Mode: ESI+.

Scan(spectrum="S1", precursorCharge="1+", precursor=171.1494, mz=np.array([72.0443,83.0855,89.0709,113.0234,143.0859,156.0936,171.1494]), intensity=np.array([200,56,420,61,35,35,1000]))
Likely formula C9H18N2O ([M+H]+, ion C9H19N2O+). RT = 470 s.
Possible structures for C9H18N2O [M+H]+ (probability): 3-Cyclohexyl-1,1-dimethylurea, CN(C)C(=O)NC1CCCCC1: 27% | not listed: 73%
Annotated peaks: m/z 72.0443 C3H6NO+ | m/z 83.0855 C6H11+ | m/z 89.0709 C3H9N2O+ | m/z 171.1494 C9H19N2O+ (precursor)

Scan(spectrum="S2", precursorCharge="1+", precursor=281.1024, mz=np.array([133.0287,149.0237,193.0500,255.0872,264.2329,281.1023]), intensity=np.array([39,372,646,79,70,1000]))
Ion formula probably C14H17O6+. RT = 474 s.
Possible structures for C14H16O6 [M+H]+ (probability): O=C1OCCOCCOCCOC(=O)c2cccc1c2: 26% | O=C1OCCOCCOCCOC(=O)c2ccccc21 (in silico): 3% | not listed: 71%
Annotated peaks: m/z 133.0287 C8H5O2+ | m/z 149.0237 C8H5O3+ | m/z 193.0500 C10H9O4+ | m/z 255.0872 C12H15O6+ | m/z 281.1023 C14H17O6+ (precursor)

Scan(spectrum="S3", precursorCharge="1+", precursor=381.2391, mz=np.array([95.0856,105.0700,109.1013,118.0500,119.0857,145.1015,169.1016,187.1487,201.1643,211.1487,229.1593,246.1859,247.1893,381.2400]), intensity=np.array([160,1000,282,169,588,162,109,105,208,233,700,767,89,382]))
Ranked ion formulas (unconfirmed): C20H33N2O5+ (score 0.83, explains 91%). If right, neutral C20H32N2O5, [M+H]+. Assuming C20H33N2O5+: fragment formulas: 246.1859 C16H24NO+, 229.1593 C16H21O+, 201.1643 C15H21+, 187.1487 C14H19+, 169.1016 C13H13+, 145.1015 C11H13+, 119.0857 C9H11+, 118.0500 C4H8NO3+, 109.1013 C8H13+, 105.0700 C8H9+, 95.0856 C7H11+. RT = 475 s

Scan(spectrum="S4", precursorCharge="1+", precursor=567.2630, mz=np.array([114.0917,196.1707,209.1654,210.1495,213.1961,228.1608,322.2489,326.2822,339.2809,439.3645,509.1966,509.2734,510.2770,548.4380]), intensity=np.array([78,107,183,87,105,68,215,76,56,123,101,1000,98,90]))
The ion is C23H44NaO14+. This ion alone may not settle the call. RT = 477 s

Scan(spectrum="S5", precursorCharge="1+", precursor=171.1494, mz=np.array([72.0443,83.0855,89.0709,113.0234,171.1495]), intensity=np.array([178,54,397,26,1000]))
Likely formula C9H18N2O ([M+H]+, ion C9H19N2O+). RT = 477 s.
Possible structures for C9H18N2O [M+H]+ (probability): 3-Cyclohexyl-1,1-dimethylurea, CN(C)C(=O)NC1CCCCC1: 28% | not listed: 72%
Annotated peaks: m/z 72.0443 C3H6NO+ | m/z 83.0855 C6H11+ | m/z 89.0709 C3H9N2O+ | m/z 171.1495 C9H19N2O+ (precursor)

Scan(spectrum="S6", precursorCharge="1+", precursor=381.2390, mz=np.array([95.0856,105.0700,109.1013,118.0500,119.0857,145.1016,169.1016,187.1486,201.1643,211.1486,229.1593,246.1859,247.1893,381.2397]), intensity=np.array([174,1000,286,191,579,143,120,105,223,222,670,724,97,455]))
Ranked ion formulas (unconfirmed): C20H33N2O5+ (score 0.87, explains 89%). If right, neutral C20H32N2O5, [M+H]+. Assuming C20H33N2O5+: main product ions: 246.1859 C16H24NO+, 229.1593 C16H21O+, 201.1643 C15H21+, 187.1486 C14H19+, 169.1016 C13H13+, 145.1016 C11H13+, 119.0857 C9H11+, 118.0500 C4H8NO3+, 109.1013 C8H13+, 105.0700 C8H9+, 95.0856 C7H11+. RT = 484 s

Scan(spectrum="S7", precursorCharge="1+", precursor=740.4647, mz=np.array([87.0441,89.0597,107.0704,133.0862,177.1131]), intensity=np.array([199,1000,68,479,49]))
Likely HO-PEG16-OH, OCCOCCOCCOCCOCCOCCOCCOCCOCCOCCOCCOCCOCCOCCOCCOCCO (C32H66O17, [M+NH4]+). Likely class: Organooxygen compounds. RT = 484 s.
Possible structures for C32H66O17 [M+NH4]+ (probability): HO-PEG16-OH, OCCOCCOCCOCCOCCOCCOCCOCCOCCOCCOCCOCCOCCOCCOCCOCCO: 84% | not listed: 16%
Annotated peaks: m/z 87.0441 C4H7O2+ | m/z 89.0597 C4H9O2+ from *CCOCCO | m/z 107.0704 C4H11O3+ from *OCCOCCO | m/z 133.0862 C6H13O3+ from *CCOCCOCCO | m/z 177.1131 C8H17O4+ from *CCOCCOCCOCCO

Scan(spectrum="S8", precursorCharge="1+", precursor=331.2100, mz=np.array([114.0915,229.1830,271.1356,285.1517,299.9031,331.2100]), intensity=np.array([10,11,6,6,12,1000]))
The ion is C15H32NaO6+. This ion alone may not settle the call. RT = 488 s

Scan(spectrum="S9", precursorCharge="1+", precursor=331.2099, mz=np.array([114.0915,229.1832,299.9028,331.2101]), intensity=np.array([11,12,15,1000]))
Ion formula probably C15H32NaO6+. This ion alone may not settle the call. RT = 489 s

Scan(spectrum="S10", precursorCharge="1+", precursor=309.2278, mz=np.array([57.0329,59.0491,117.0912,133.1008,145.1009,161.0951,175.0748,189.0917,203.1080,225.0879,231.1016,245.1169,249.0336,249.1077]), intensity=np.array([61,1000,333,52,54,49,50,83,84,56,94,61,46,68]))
Likely formula C15H32O6 ([M+H]+, ion C15H33O6+). Likely class: Organooxygen compounds. RT = 489 s.
Possible structures for C15H32O6 [M+H]+ (probability): PPG (5), CC(O)COC(C)COC(C)COC(C)COC(C)CO: 24% | not listed: 76%
Annotated peaks: m/z 57.0329 C3H5O+ | m/z 59.0491 C3H7O+ | m/z 117.0912 C6H13O2+ | m/z 133.1008 C10H13+ | m/z 145.1009 C11H13+

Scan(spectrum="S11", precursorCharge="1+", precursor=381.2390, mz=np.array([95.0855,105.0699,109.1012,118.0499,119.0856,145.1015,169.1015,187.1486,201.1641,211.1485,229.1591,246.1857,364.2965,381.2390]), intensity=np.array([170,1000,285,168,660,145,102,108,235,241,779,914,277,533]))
Ranked ion formulas (unconfirmed): C20H33N2O5+ (score 0.51, explains 86%). If right, neutral C20H32N2O5, [M+H]+. Assuming C20H33N2O5+: fragments: 246.1857 C16H24NO+, 229.1591 C16H21O+, 201.1641 C15H21+, 187.1486 C14H19+, 169.1015 C13H13+, 145.1015 C11H13+, 119.0856 C9H11+, 118.0499 C4H8NO3+, 109.1012 C8H13+, 105.0699 C8H9+, 95.0855 C7H11+. RT = 492 s

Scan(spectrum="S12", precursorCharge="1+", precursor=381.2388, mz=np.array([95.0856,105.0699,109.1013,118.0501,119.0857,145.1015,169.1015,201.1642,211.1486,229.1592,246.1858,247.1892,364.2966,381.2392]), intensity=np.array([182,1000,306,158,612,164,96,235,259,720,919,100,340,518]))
Ranked ion formulas (unconfirmed): C20H33N2O5+ (score 0.53, explains 85%). If right, neutral C20H32N2O5, [M+H]+. Assuming C20H33N2O5+: main product ions: 246.1858 C16H24NO+, 229.1592 C16H21O+, 201.1642 C15H21+, 169.1015 C13H13+, 145.1015 C11H13+, 119.0857 C9H11+, 118.0501 C4H8NO3+, 109.1013 C8H13+, 105.0699 C8H9+, 95.0856 C7H11+. RT = 493 s

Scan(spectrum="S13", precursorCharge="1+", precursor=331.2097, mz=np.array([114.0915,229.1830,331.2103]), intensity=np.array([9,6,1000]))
The ion is C15H32NaO6+. This ion alone may not settle the call. RT = 505 s

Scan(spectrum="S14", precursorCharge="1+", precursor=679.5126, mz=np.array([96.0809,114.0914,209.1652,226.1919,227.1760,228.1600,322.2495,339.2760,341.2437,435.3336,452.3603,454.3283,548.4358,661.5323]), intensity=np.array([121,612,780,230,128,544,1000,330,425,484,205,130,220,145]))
Ion formula probably C36H67N6O6+. This scan alone may not settle the call. RT = 507 s.
Annotated peaks: m/z 96.0809 C6H10N+ | m/z 114.0914 C6H12NO+ | m/z 209.1652 C12H21N2O+ | m/z 226.1919 C12H24N3O+ | m/z 227.1760 C12H23N2O2+ | m/z 228.1600 C12H22NO3+ | m/z 322.2495 C18H32N3O2+ | m/z 339.2760 C18H35N4O2+ | m/z 341.2437 C18H33N2O4+ | m/z 435.3336 C24H43N4O3+ | m/z 452.3603 C24H46N5O3+ | m/z 454.3283 C24H44N3O5+

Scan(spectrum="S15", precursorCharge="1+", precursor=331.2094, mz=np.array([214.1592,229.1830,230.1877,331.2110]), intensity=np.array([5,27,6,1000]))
The ion is C15H32NaO6+. This ion alone may not settle the call. RT = 514 s

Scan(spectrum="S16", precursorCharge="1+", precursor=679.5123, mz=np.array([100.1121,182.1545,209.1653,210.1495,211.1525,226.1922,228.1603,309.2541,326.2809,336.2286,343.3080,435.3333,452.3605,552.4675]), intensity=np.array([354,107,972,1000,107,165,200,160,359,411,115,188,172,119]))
Tentatively O=C1CCCCC(=O)NCCCCCCNC(=O)CCCCC(=O)NCCCCCCNC(=O)CCCCC(=O)NCCCCCCN1 or a related isomer (C36H66N6O6, [M+H]+). Likely class: Lactams. RT = 522 s.
Possible structures for C36H66N6O6 [M+H]+ (probability): O=C1CCCCC(=O)NCCCCCCNC(=O)CCCCC(=O)NCCCCCCNC(=O)CCCCC(=O)NCCCCCCN1: 35% | not listed: 65%
Annotated peaks: m/z 100.1121 C6H14N+ | m/z 182.1545 C11H20NO+ | m/z 209.1653 C12H21N2O+ | m/z 210.1495 C12H20NO2+ | m/z 226.1922 C12H24N3O+ | m/z 228.1603 C12H22NO3+ | m/z 309.2541 C18H33N2O2+ | m/z 326.2809 C18H36N3O2+ | m/z 336.2286 C18H30N3O3+ | m/z 435.3333 C24H43N4O3+ | m/z 452.3605 C24H46N5O3+

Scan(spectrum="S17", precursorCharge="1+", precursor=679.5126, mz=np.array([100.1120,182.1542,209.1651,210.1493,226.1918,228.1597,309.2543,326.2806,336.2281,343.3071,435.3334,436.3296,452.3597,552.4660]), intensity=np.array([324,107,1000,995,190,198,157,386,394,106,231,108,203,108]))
Tentatively O=C1CCCCC(=O)NCCCCCCNC(=O)CCCCC(=O)NCCCCCCNC(=O)CCCCC(=O)NCCCCCCN1 or a related isomer (C36H66N6O6, [M+H]+). Likely class: Lactams. This scan alone may not settle the call. RT = 526 s.
Possible structures for C36H66N6O6 [M+H]+ (probability): O=C1CCCCC(=O)NCCCCCCNC(=O)CCCCC(=O)NCCCCCCNC(=O)CCCCC(=O)NCCCCCCN1: 29% | not listed: 71%
Annotated peaks: m/z 100.1120 C6H14N+ | m/z 182.1542 C11H20NO+ | m/z 209.1651 C12H21N2O+ | m/z 210.1493 C12H20NO2+ | m/z 226.1918 C12H24N3O+ | m/z 228.1597 C12H22NO3+ | m/z 309.2543 C18H33N2O2+ | m/z 326.2806 C18H36N3O2+ | m/z 336.2281 C18H30N3O3+ | m/z 343.3071 C18H39N4O2+ | m/z 435.3334 C24H43N4O3+ | m/z 452.3597 C24H46N5O3+

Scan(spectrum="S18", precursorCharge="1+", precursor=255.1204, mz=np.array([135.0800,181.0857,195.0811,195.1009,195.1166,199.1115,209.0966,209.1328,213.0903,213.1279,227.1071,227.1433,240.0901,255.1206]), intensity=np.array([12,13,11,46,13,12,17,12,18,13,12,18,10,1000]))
Likely calcium adduct ion: CaC11H23N2S+. RT = 534 s

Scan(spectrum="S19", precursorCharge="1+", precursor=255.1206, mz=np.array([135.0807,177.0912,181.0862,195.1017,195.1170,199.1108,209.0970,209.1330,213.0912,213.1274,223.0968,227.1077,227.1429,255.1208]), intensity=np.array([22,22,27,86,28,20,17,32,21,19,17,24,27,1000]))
Likely calcium adduct ion: CaC11H23N2S+. RT = 535 s

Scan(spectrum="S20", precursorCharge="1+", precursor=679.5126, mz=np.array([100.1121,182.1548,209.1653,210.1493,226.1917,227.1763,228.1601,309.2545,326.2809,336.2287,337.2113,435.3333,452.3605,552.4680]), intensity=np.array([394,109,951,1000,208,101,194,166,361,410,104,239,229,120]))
Tentatively O=C1CCCCC(=O)NCCCCCCNC(=O)CCCCC(=O)NCCCCCCNC(=O)CCCCC(=O)NCCCCCCN1 or a related isomer (C36H66N6O6, [M+H]+). RT = 536 s.
Possible structures for C36H66N6O6 [M+H]+ (probability): O=C1CCCCC(=O)NCCCCCCNC(=O)CCCCC(=O)NCCCCCCNC(=O)CCCCC(=O)NCCCCCCN1: 26% | CC(C)CC1CNC(=O)CCCCC(=O)NC(CC(C)C)CNC(=O)CCCCC(=O)NC(CC(C)C)CNC(=O)CCCCC(=O)N1 (in silico): 3% | not listed: 71%
Annotated peaks: m/z 100.1121 C6H14N+ | m/z 182.1548 C11H20NO+ | m/z 209.1653 C12H21N2O+ | m/z 210.1493 C12H20NO2+ | m/z 226.1917 C12H24N3O+ | m/z 227.1763 C12H23N2O2+ | m/z 228.1601 C12H22NO3+ | m/z 309.2545 C18H33N2O2+ | m/z 326.2809 C18H36N3O2+ | m/z 336.2287 C18H30N3O3+ | m/z 337.2113 C16H27N5O3+• | m/z 435.3333 C24H43N4O3+ | m/z 452.3605 C24H46N5O3+

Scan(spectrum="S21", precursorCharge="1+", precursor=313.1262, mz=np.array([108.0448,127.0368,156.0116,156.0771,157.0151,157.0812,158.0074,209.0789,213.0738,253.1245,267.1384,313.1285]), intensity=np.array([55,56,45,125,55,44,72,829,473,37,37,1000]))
By mass alone: 156.0771 C6H10N3O2+, 108.0448 C6H6NO+. RT = 539 s

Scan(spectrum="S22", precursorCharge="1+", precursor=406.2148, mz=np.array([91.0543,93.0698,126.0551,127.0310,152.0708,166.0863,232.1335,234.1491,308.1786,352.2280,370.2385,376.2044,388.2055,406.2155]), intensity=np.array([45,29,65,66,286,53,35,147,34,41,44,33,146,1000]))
Losses from the precursor: H2O to 388.2055, CH2O to 376.2044, HCl to 370.2385. By mass alone: 166.0863 C9H12NO2+, 152.0708 C8H10NO2+, 126.0551 C6H8NO2+, 93.0698 C7H9+, 91.0543 C7H7+. Possible markers: 91.0543 (benzyl or tropylium). RT = 540 s

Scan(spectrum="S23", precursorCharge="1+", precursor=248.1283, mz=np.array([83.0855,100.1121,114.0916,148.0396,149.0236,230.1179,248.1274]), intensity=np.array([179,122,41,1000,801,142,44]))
Likely 2-(cyclohexylcarbamoyl)benzoic acid, O=C(O)c1ccccc1C(=O)NC1CCCCC1 (C14H17NO3, [M+H]+). Likely class: Benzene and substituted derivatives. RT = 550 s.
Possible structures for C14H17NO3 [M+H]+ (probability): 2-(cyclohexylcarbamoyl)benzoic acid, O=C(O)c1ccccc1C(=O)NC1CCCCC1: 76% | not listed: 24%
Annotated peaks: m/z 83.0855 C6H11+ from *C1CCCCC1 | m/z 100.1121 C6H14N+ from *NC1CCCCC1 | m/z 114.0916 C6H12NO+ | m/z 148.0396 C8H6NO2+ | m/z 149.0236 C8H5O3+ from *C(=O)c1ccccc1C(=O)O | m/z 230.1179 C14H16NO2+ | m/z 248.1274 C14H18NO3+ (precursor)

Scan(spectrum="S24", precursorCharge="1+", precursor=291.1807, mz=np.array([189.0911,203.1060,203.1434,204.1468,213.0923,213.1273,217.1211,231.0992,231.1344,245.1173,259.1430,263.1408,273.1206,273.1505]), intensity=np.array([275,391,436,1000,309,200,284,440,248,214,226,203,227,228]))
Ion formula probably C14H27O6+. This ion alone may not settle the call. RT = 554 s

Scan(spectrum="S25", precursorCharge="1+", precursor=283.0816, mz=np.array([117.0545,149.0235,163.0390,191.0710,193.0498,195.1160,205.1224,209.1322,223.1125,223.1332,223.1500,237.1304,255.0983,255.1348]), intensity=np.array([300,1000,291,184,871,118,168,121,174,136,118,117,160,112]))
Likely formula C13H14O7 ([M+H]+, ion C13H15O7+). Likely class: Benzene and substituted derivatives. RT = 555 s.
Annotated peaks: m/z 117.0545 C5H9O3+ | m/z 149.0235 C8H5O3+ | m/z 163.0390 C9H7O3+ | m/z 191.0710 C11H11O3+ | m/z 193.0498 C10H9O4+

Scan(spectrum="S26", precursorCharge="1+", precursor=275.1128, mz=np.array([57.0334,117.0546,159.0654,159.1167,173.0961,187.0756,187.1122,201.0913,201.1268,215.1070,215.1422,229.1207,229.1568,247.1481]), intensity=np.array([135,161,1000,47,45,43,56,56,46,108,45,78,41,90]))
Ion formula probably C12H19O7+. RT = 557 s.
Possible structures for C12H18O7 [M+H]+ (probability): 2,3-diacetyloxypropyl 4-oxopentanoate, CC(=O)CCC(=O)OCC(COC(C)=O)OC(C)=O: 9% | CC(=O)CCC(=O)OC(COC(C)=O)COC(C)=O (in silico): 8% | not listed: 83%
Annotated peaks: m/z 57.0334 C3H5O+ | m/z 117.0546 C5H9O3+ | m/z 159.0654 C7H11O4+

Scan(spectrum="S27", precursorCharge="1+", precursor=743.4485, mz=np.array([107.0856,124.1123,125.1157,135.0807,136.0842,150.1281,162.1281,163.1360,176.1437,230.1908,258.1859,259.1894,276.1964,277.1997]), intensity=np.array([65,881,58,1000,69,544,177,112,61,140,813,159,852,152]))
By mass alone: 162.1281 C11H16N+, 150.1281 C10H16N+, 135.0807 C9H11O+, 124.1123 C8H14N+, 107.0856 C8H11+. RT = 558 s

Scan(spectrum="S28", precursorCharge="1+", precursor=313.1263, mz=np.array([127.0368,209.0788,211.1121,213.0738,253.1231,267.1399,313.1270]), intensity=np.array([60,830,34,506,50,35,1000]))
Ion formula probably C13H22NaO7+. This spectrum alone may not be enough to confirm it. RT = 559 s.
Annotated peaks: m/z 127.0368 C4H8NaO3+ | m/z 209.0788 C9H14NaO4+ | m/z 213.0738 C8H14NaO5+ | m/z 313.1270 C13H22NaO7+ (precursor)

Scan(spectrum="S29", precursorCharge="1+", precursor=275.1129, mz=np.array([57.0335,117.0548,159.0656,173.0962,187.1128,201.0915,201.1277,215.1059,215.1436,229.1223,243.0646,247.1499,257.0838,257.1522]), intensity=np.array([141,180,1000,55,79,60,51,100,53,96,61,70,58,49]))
Ion formula probably C12H19O7+. RT = 568 s.
Possible structures for C12H18O7 [M+H]+ (probability): 2,3-diacetyloxypropyl 4-oxopentanoate, CC(=O)CCC(=O)OCC(COC(C)=O)OC(C)=O: 9% | CC(=O)CCC(=O)OC(COC(C)=O)COC(C)=O (in silico): 8% | not listed: 83%
Annotated peaks: m/z 57.0335 C3H5O+ | m/z 117.0548 C5H9O3+ | m/z 159.0656 C7H11O4+

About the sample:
Source given for the study: environmental samples
Instrument: Q Exactive
Preparation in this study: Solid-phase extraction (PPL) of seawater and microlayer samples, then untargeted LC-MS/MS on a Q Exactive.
Study design: Marine mesocosm experiment with a phytoplankton bloom, sampling dissolved organic matter, total organic matter, sea surface microlayer and filters over about six weeks. Runs are dated daily, so the design is a time course across sample types.
Run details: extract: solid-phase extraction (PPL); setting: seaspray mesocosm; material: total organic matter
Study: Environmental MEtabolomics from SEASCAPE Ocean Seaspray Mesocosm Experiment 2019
